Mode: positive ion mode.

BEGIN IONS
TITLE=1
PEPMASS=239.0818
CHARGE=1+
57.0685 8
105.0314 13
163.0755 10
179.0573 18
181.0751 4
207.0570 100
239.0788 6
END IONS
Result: Tentative formulas, best first: C14H11N2O2+ 0.77; C13H16ClO2+ 0.17. Top candidate: [M+H]+ of C14H10N2O2. Assuming C14H11N2O2+: fragment formulas: 207.0570 C13H7N2O+, 181.0751 C12H9N2+, 105.0314 C7H5O+. RT = 19.1 min

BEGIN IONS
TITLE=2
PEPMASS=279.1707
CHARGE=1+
81.0694 14 C6H9+
86.0958 100 C5H12N+
105.0663 11 C3H9N2O2+
132.0975 16
149.0210 58
185.0968 6 C13H13O+
194.0761 9
END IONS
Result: C15H23N2O3+; most likely C15H22N2O3 as [M+H]+. No structure assigned. Estimated probability 0.73. RT = 19.2 min.
Structure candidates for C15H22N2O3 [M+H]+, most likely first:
- H-Leu-Phe-OH, CC(C)CC(N)C(=O)NC(Cc1ccccc1)C(=O)O: 20%
- tolycaine, CCN(CC)CC(=O)Nc1c(C)cccc1C(=O)OC: 4%
- something else: 76%

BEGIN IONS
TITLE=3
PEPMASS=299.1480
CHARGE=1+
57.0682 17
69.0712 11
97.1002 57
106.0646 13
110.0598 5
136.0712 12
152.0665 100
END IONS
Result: By mass alone: 97.1002 C7H13+, 69.0712 C5H9+, 57.0682 C4H9+. RT = 19.3 min

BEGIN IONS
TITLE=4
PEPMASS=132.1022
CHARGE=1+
57.0565 36
69.0644 8
74.3370 5
86.0955 100 C5H12N+
87.2257 10
END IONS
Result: C6H14NO2+; most likely C6H13NO2 as [M+H]+. No structure assigned. Class: Carboxylic acids and derivatives. Estimated probability 0.97. RT = 19.4 min.
Structure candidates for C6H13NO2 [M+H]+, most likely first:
- Isoleucine, CCC(C)C(N)C(=O)O: 37%
- Leucine, CC(C)CC(N)C(=O)O: 5%
- 2-(ethylamino)butanoic acid, CCNC(CC)C(=O)O: 3%
- something else: 55%

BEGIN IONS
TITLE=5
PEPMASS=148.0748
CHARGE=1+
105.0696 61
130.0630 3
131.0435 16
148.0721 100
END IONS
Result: Tentative formulas, best first: C9H10NO+ 0.68. Top candidate: [M+H]+ of C9H9NO. Losses from the precursor: HNCO to 105.0696. RT = 19.7 min

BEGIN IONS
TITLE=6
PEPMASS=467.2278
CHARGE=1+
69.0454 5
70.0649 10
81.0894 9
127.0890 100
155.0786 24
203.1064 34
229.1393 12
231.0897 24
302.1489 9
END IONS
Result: By mass alone: 70.0649 C4H8N+, 69.0454 C3H5N2+. RT = 19.7 min

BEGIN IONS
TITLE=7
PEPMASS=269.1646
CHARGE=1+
105.0700 100 C8H9+
105.2948 12
105.6176 5
188.0974 22
END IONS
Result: C17H21N2O+; most likely C17H20N2O as [M+H]+. No structure assigned. Estimated probability 0.70. RT = 19.8 min.
Structure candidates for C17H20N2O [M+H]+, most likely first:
- 1,3-Diphenethylurea, O=C(NCCc1ccccc1)NCCc1ccccc1: 42%
- something else: 58%

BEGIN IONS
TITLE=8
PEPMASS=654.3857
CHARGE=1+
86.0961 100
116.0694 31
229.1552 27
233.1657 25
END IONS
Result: By mass alone: 116.0694 C5H10NO2+, 86.0961 C5H12N+. Possible markers: 86.0961 (leucine or isoleucine immonium). RT = 19.9 min

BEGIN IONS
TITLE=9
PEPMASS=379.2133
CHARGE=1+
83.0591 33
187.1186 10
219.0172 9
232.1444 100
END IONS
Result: Tentative formulas, best first: C22H27N4O2+ 0.10. RT = 19.9 min

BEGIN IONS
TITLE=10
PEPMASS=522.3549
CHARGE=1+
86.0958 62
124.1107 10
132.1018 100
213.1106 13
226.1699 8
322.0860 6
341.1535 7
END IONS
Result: Tentative formulas, best first: C33H48NO4+ 0.08. By mass alone: 86.0958 C5H12N+. Possible markers: 86.0958 (leucine or isoleucine immonium). RT = 20.0 min

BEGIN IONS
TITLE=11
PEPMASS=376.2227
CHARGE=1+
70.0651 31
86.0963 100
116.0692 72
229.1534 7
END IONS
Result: Tentative formulas, best first: C20H30N3O4+ 0.13. By mass alone: 116.0692 C5H10NO2+, 86.0963 C5H12N+, 70.0651 C4H8N+. Possible markers: 86.0963 (leucine or isoleucine immonium), 70.0651 (proline immonium). RT = 20.1 min

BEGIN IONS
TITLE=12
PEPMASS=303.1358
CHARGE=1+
57.0682 66 C4H9+
93.0667 6
105.0667 6
121.0945 13
149.0954 100 C10H13O+
163.1008 27
191.0096 43 C6H8O5P+
285.0945 8
END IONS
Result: Ion formula probably C14H24O5P+. Estimated probability 0.65. RT = 20.1 min.
Structure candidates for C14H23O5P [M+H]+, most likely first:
- (3,5-ditert-butyl-4-hydroxyphenyl) dihydrogen phosphate, CC(C)(C)c1cc(OP(=O)(O)O)cc(C(C)(C)C)c1O: 19%
- CC(C)(C)c1cc(OP(=O)(O)O)c(C(C)(C)C)cc1O (in silico): 4%
- something else: 77%

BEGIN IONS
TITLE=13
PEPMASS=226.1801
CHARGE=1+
57.0692 17 C4H9+
58.0638 10 C3H8N+
81.0718 9
82.0659 17 C5H8N+
83.0858 12 C6H11+
93.0684 27 C7H9+
95.0451 8
97.0598 6
107.0824 5
114.0919 15 C6H12NO+
121.1012 34 C9H13+
128.1029 15
156.1753 7 C10H22N+
163.1480 12 C12H19+
180.1731 100 C12H22N+
198.1765 13
END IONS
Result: C13H24NO2+; most likely C13H23NO2 as [M+H]+. No structure assigned. Estimated probability 0.84. RT = 20.2 min

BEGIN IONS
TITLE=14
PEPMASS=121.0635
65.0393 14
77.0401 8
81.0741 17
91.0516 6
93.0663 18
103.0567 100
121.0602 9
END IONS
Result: The ion is C8H9O+. This scan alone may not settle the call. RT = 20.4 min

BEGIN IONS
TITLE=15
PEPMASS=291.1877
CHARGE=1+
102.0900 9
105.0688 100 C8H9+
114.9466 5
123.1109 18
291.1851 47 C20H23N2+ (precursor)
END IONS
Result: Ion formula probably C20H23N2+. Estimated probability 0.64. RT = 20.4 min

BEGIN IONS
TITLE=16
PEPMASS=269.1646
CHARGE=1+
93.0687 20 C7H9+ (*Cc1ccccc1)
103.9758 12
105.0712 100 C8H9+ (*CCc1ccccc1)
106.0729 40
122.0975 12 C8H12N+ (*NCCc1ccccc1)
149.8746 5
191.1764 10
210.1775 29
269.1620 7 C17H21N2O+ (precursor)
END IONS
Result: [M+H]+ of C17H20N2O, probably 1,3-Diphenethylurea, O=C(NCCc1ccccc1)NCCc1ccccc1. This scan alone may not settle the call. Estimated probability 0.77. RT = 20.5 min.
Structure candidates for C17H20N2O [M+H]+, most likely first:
- 1,3-Diphenethylurea, O=C(NCCc1ccccc1)NCCc1ccccc1: 77%
- something else: 23%

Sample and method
Organism: Streptomyces sp.
Instrument: 6530A Q-TOF LC/MS
Strain: KL118A
Latitude and longitude as deposited: 18.06 N, 89.48 W
Dataset: Mexican Actinobacterial Isolates
Accession: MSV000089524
